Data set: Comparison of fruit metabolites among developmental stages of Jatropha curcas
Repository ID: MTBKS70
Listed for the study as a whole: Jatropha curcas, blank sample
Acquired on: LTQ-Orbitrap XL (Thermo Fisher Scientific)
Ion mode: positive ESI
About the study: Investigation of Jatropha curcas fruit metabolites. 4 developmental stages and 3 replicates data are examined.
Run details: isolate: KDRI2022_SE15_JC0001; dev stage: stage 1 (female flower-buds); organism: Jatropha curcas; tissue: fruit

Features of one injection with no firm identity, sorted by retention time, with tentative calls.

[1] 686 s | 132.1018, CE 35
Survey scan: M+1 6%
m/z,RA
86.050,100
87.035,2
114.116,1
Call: Tentative composition C6H14NO2+. Some main peaks are unassigned, so the spectrum may be mixed.

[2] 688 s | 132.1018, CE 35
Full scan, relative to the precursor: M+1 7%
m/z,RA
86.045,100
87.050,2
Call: Tentative composition C6H14NO2+. Some main peaks are unassigned, so the spectrum may be mixed.

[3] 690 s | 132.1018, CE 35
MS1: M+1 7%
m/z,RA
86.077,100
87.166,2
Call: Tentative composition C6H14NO2+. A better scan would help confirm this. Some main peaks are unassigned, so the spectrum may be mixed.

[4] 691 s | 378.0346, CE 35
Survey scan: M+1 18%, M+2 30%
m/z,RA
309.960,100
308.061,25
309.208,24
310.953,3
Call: Likely inorganic or metal-containing ion. A better scan would help confirm this.

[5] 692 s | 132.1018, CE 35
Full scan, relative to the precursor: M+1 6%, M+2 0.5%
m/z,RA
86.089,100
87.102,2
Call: Composition C6H14NO2+; not identified further. A better scan would help confirm this. Some main peaks are unassigned, so the spectrum may be mixed.

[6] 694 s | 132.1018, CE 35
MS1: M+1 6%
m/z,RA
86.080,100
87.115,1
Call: Tentative composition C6H14NO2+. Some main peaks are unassigned, so the spectrum may be mixed.

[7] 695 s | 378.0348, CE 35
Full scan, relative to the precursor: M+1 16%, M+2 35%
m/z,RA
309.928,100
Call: Likely inorganic or metal-containing ion. A better scan would help confirm this.

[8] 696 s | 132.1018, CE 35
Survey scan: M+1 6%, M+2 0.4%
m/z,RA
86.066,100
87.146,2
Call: Composition C6H14NO2+; not identified further. A better scan would help confirm this. Some main peaks are unassigned, so the spectrum may be mixed.
